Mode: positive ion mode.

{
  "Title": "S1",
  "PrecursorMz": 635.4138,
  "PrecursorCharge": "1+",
  "data": {"423.362": [100, "C30H47O+"], "141.018": [91, "C6H5O4+"], "203.179": [57, "C15H23+"], "441.373": [54, "C30H49O2+"], "217.195": [30, "C16H25+"], "109.101": [29, "C8H13+"], "215.179": [26, "C16H23+"], "95.086": [25, "C7H11+"], "177.164": [24, "C13H21+"], "189.164": [23, "C14H21+"]}
}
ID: C36H59O9+; most likely C36H58O9 as [M+H]+. No structure assigned. Confidence 0.88. Retention time: 6.9 min.
Candidates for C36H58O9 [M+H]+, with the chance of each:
0.17 soyasapogenol B 3-O-beta-glucuronide, CC1(C)CC(O)C2(C)CCC3(C)C(=CCC4C5(C)CCC(OC6OC(C(=O)O)C(O)C(O)C6O)C(C)(CO)C5CCC43C)C2C1
0.83 other

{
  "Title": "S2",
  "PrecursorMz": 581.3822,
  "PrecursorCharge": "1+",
  "data": {"581.384": [100, "C36H53O6+ (precursor)"], "203.179": [34, "C15H23+"], "109.101": [33, "C8H13+"], "189.164": [31, "C14H21+"], "405.352": [30, "C30H45+"], "95.086": [30, "C7H11+"], "177.164": [28, "C13H21+"], "201.164": [27, "C15H21+"], "217.195": [25, "C16H25+"], "229.195": [24, "C17H25+"]}
}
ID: Best ion formula, uncertain: C36H53O6+. Confidence 0.78. Retention time: 7.0 min.

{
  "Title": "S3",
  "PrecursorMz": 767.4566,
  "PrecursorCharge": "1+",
  "data": {"423.362": [100, "C30H47O+"], "441.372": [69, "C30H49O2+"], "141.018": [46, "C6H5O4+"], "203.179": [33, "C15H23+"], "109.101": [20, "C8H13+"], "247.206": [19, "C17H27O+"], "217.195": [19, "C16H25+"], "405.352": [16, "C30H45+"], "221.190": [15, "C15H25O+"], "219.175": [14, "C15H23O+"]}
}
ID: [M+H]+ of C41H66O13; probably Soyasaponin IV, CC1(C)CC(O)C2(C)CCC3(C)C(=CCC4C5(C)CCC(OC6OC(C(=O)O)C(O)C(O)C6OC6OCC(O)C(O)C6O)C(C)(CO)C5CCC43C)C2C1 or a near isomer. Confidence 0.82. Retention time: 7.1 min.
Candidates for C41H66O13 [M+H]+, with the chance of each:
0.30 Soyasaponin IV, CC1(C)CC(O)C2(C)CCC3(C)C(=CCC4C5(C)CCC(OC6OC(C(=O)O)C(O)C(O)C6OC6OCC(O)C(O)C6O)C(C)(CO)C5CCC43C)C2C1
0.05 CC1(C)CC(O)C2(C)CCC3(C)C(=CCC4C5(C)CCC(OC6OC(C(=O)O)C(O)C(O)C6OC6OC(CO)C(O)C6O)C(C)(CO)C5CCC43C)C2C1
0.65 other

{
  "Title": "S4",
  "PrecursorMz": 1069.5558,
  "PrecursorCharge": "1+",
  "data": {"423.362": [100, "C30H47O+"], "145.049": [42, "C6H9O4+"], "405.351": [28, "C30H45+"], "85.029": [20, "C4H5O2+"], "127.039": [16, "C6H7O3+"], "217.195": [14, "C16H25+"], "141.018": [13, "C6H5O4+"], "203.179": [12, "C15H23+"], "201.164": [12, "C15H21+"], "581.383": 9}
}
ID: [M+H]+ of C54H84O21; probably Soyasaponin bg, CC1=C(O)C(=O)CC(OC2CC(C)(C)CC3C4=CCC5C6(C)CCC(OC7OC(C(=O)O)C(O)C(O)C7OC7OC(CO)C(O)C(O)C7OC7OC(C)C(O)C(O)C7O)C(C)(CO)C6CCC5(C)C4(C)CCC23C)O1 or a near isomer. Confidence 0.86. Retention time: 7.2 min.
Candidates, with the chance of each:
0.20 Soyasaponin bg, CC1=C(O)C(=O)CC(OC2CC(C)(C)CC3C4=CCC5C6(C)CCC(OC7OC(C(=O)O)C(O)C(O)C7OC7OC(CO)C(O)C(O)C7OC7OC(C)C(O)C(O)C7O)C(C)(CO)C6CCC5(C)C4(C)CCC23C)O1 as [M+H]+
0.03 Primulic acid, CC1OC(OC2C(OC3CCC4(C)C(CCC5(C)C4CC=C4C6CC(C)(C)CCC6(CO)C(O)CC45C)C3(C)C)OC(C(=O)O)C(OC3OC(COC4OC(CO)C(O)C(O)C4O)C(O)C(O)C3O)C2O)C(O)C(O)C1O as [M+H-2H2O]+
0.77 other

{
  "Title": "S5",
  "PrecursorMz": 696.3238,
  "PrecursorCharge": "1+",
  "data": {"116.071": [100, "C5H10NO2+"], "262.253": [67, "C18H32N+"], "402.166": [47, "C20H24N3O6+"], "229.118": [36, "C10H17N2O4+"], "86.097": [34, "C5H12N+"], "217.134": [32, "C13H17N2O+"], "69.071": [23, "C5H9+"], "70.066": [21, "C4H8N+"], "282.112": [18, "C17H16NO3+"], "275.138": [13, "C13H17N5O2+•"]}
}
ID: Best ion formula, uncertain: C35H46N5O10+. Confidence 0.51. Retention time: 7.2 min.

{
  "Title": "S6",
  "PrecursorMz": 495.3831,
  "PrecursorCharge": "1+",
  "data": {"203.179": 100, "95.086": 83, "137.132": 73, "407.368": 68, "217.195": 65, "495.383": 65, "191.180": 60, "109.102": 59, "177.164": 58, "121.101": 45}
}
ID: Formula candidates: C33H51O3+ 0.86. Under C33H51O3+: fragments: 407.368 C30H47+, 217.195 C16H25+, 203.179 C15H23+, 191.180 C14H23+, 177.164 C13H21+, 137.132 C10H17+, 121.101 C9H13+, 109.102 C8H13+, 95.086 C7H11+. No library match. Retention time: 7.2 min.

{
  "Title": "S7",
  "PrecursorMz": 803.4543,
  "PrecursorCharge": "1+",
  "data": {"803.454": [100, "C42H68NaO13+ (precursor)"], "361.074": [73, "C12H18NaO11+"], "269.063": [21, "C10H14NaO7+"], "379.084": [13, "C12H20NaO12+"], "343.063": [13, "C12H16NaO10+"], "299.073": [8, "C11H16NaO8+"], "281.063": [4, "C11H14NaO7+"], "185.042": 3, "669.434": 3}
}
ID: Tentatively CC1(C)CCC2(C)C(O)CC3(C)C(=CCC4C5(C)CCC(OC6OC(C(=O)O)C(O)C(O)C6OC6OC(CO)C(O)C(O)C6O)C(C)(C)C5CCC43C)C2C1 or a related isomer (C42H68O13, [M+Na]+). Confidence 0.52. Retention time: 7.2 min.
Candidates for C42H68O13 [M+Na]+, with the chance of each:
0.30 Azukisaponin I, CC1(C)CC(O)C2(C)CCC3(C)C(=CCC4C5(C)CCC(OC6OC(C(=O)O)C(O)C(O)C6OC6OC(CO)C(O)C(O)C6O)C(C)(C)C5CCC43C)C2C1
0.12 CC1(C)CCC2(C)C(O)CC3(C)C(=CCC4C5(C)CCC(OC6OC(C(=O)O)C(O)C(O)C6OC6OC(CO)C(O)C(O)C6O)C(C)(C)C5CCC43C)C2C1
0.10 CC1(C)CCC2(CO)CCC3(C)C(=CCC4C5(C)CCC(OC6OC(C(=O)O)C(O)C(O)C6OC6OC(CO)C(O)C(O)C6O)C(C)(C)C5CCC43C)C2C1
0.48 other

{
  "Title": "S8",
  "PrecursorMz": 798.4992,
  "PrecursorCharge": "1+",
  "data": {"425.378": [100, "C30H49O+"], "163.060": [69, "C6H11O5+"], "141.018": [45, "C6H5O4+"], "407.367": [36, "C30H47+"], "145.049": [29, "C6H9O4+"], "205.195": [29, "C15H25+"], "177.164": [25, "C13H21+"], "127.039": [20, "C6H7O3+"], "159.029": [18, "C6H7O5+"], "191.179": [17, "C14H23+"]}
}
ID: Tentatively CC1(C)CCC2(C)C(O)CC3(C)C(=CCC4C5(C)CCC(OC6OC(C(=O)O)C(O)C(O)C6OC6OC(CO)C(O)C(O)C6O)C(C)(C)C5CCC43C)C2C1 or a related isomer (C42H68O13, [M+NH4]+). Confidence 0.53. Retention time: 7.3 min.
Candidates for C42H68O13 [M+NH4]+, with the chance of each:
0.20 Azukisaponin I, CC1(C)CC(O)C2(C)CCC3(C)C(=CCC4C5(C)CCC(OC6OC(C(=O)O)C(O)C(O)C6OC6OC(CO)C(O)C(O)C6O)C(C)(C)C5CCC43C)C2C1
0.05 CC1(C)CCC2(C)C(O)CC3(C)C(=CCC4C5(C)CCC(OC6OC(C(=O)O)C(O)C(O)C6OC6OC(CO)C(O)C(O)C6O)C(C)(C)C5CCC43C)C2C1
0.03 CC1(C)CCC2(CO)CCC3(C)C(=CCC4C5(C)CCC(OC6OC(C(=O)O)C(O)C(OC7OC(CO)C(O)C(O)C7O)C6O)C(C)(C)C5CCC43C)C2C1 (in silico)
0.72 other

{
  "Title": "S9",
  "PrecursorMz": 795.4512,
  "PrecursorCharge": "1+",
  "data": {"439.357": [100, "C30H47O2+"], "421.346": [68, "C30H45O+"], "141.018": [42, "C6H5O4+"], "245.190": [22, "C17H25O+"], "163.060": [22, "C6H11O5+"], "219.174": [17, "C15H23O+"], "85.029": [12, "C4H5O2+"], "215.179": 11, "159.029": [11, "C6H7O5+"], "381.315": [11, "C27H41O+"]}
}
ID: C42H67O14+; most likely C42H66O14 as [M+H]+. No structure assigned. Confidence 0.85. Retention time: 7.3 min.
Candidates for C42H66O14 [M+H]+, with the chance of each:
0.11 CC1(C)CC(=O)C2(C)CCC3(C)C(=CCC4C5(C)CCC(OC6OC(C(=O)O)C(O)C(O)C6OC6OC(CO)C(O)C(O)C6O)C(C)(CO)C5CCC43C)C2C1
0.89 other

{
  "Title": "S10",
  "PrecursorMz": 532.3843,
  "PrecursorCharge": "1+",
  "data": {"370.331": [100, "C22H44NO3+"], "532.385": [57, "C28H54NO8+ (precursor)"], "60.045": [52, "C2H6NO+"], "298.274": [46, "C18H36NO2+"], "116.107": [42, "C6H14NO+"], "280.263": [27, "C18H34NO+"], "460.326": 13, "85.029": [12, "C4H5O2+"], "278.160": [11, "C12H24NO6+"], "222.097": [10, "C8H16NO6+"]}
}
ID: Best ion formula, uncertain: C28H54NO8+. Confidence 0.81. Retention time: 7.5 min.

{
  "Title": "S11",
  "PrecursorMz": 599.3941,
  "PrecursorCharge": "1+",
  "data": {"95.086": [100, "C7H11+"], "203.179": [95, "C15H23+"], "109.101": [94, "C8H13+"], "189.163": [75, "C14H21+"], "423.362": [72, "C30H47O+"], "217.195": [64, "C16H25+"], "135.117": [63, "C10H15+"], "599.395": [63, "C36H55O7+ (precursor)"], "81.070": [58, "C6H9+"], "177.164": [57, "C13H21+"]}
}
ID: Tentatively soyasapogenol B 3-O-beta-glucuronide, CC1(C)CC(O)C2(C)CCC3(C)C(=CCC4C5(C)CCC(OC6OC(C(=O)O)C(O)C(O)C6O)C(C)(CO)C5CCC43C)C2C1 or a related isomer (C36H58O9, [M+H-2H2O]+). Confidence 0.51. Retention time: 7.5 min.
Candidates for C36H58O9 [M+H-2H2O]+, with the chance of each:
0.24 soyasapogenol B 3-O-beta-glucuronide, CC1(C)CC(O)C2(C)CCC3(C)C(=CCC4C5(C)CCC(OC6OC(C(=O)O)C(O)C(O)C6O)C(C)(CO)C5CCC43C)C2C1
0.76 other

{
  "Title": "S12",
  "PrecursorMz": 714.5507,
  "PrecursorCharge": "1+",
  "data": {"262.253": [100, "C18H32N+"], "516.477": [23, "C34H62NO2+"], "534.488": [13, "C34H64NO3+"], "280.263": [9, "C18H34NO+"], "250.253": [7, "C17H32N+"], "272.258": [6, "C16H34NO2+"], "245.226": [5, "C18H29+"], "233.226": [5, "C17H29+"], "504.476": 5, "518.493": [4, "C34H64NO2+"]}
}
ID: A weak lead: HexCer 34:2;O3, C40H75NO9, [M+H]+. Confidence 0.63. Retention time: 7.7 min.

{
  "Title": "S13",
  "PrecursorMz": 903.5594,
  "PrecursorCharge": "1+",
  "data": {"625.265": [100, "C35H37N4O7+"], "903.562": [56, "C55H75N4O7+ (precursor)"], "565.244": [48, "C33H33N4O5+"], "607.254": [47, "C35H35N4O6+"], "538.258": 37, "537.250": [34, "C32H33N4O4+"], "885.551": 29, "624.257": 22, "503.244": 17, "581.275": [17, "C34H37N4O5+"]}
}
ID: Tentatively C=Cc1c(C)c2cc3nc(c4c5nc(cc6[nH]c(cc1[nH]2)c(C)c6CC)C(C)=C5C(=O)OC4(O)C(=O)OC)C(CCC(=O)OCC=C(C)CCCC(C)CCCC(C)CCCC(C)C)C3C or a related isomer (C55H74N4O7, [M+H]+). Class: Tetrapyrroles and derivatives. Confidence 0.60. Retention time: 8.0 min.
Candidates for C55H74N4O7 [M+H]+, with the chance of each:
0.60 C=Cc1c(C)c2cc3nc(c4c5nc(cc6[nH]c(cc1[nH]2)c(C)c6CC)C(C)=C5C(=O)OC4(O)C(=O)OC)C(CCC(=O)OCC=C(C)CCCC(C)CCCC(C)CCCC(C)C)C3C
0.40 other

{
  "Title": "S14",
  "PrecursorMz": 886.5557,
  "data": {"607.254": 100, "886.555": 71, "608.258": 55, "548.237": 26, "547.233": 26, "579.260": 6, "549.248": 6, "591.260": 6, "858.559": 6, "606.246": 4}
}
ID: Tentatively Pheophytin-b, C=Cc1c(C)c2cc3nc(c4c5[nH]c(cc6nc(cc1[nH]2)C(C=O)=C6CC)c(C)c5C(=O)C4C(=O)OC)C(CCC(=O)OCC=C(C)CCCC(C)CCCC(C)CCCC(C)C)C3C or a related isomer (C55H72N4O6, [M+H]+). Class: Tetrapyrroles and derivatives. The selected precursor is its M+1 isotope peak. Confidence 0.60. Retention time: 8.1 min.

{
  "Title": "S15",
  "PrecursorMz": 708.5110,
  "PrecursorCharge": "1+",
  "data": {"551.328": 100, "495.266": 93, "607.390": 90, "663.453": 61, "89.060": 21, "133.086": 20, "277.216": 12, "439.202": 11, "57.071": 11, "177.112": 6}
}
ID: Small ions: 133.086 C6H13O3+, 89.060 C4H9O2+, 57.071 C4H9+. Often a marker: 133.086 (polyethylene glycol unit), 89.060 (polyethylene glycol unit); isomers are possible. Formula: undetermined. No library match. Retention time: 8.1 min.

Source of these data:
Organism: Styphnolobium japonicum
Acquired on: Orbitrap Fusion
Setting: botanical garden, adult live plants
Dataset: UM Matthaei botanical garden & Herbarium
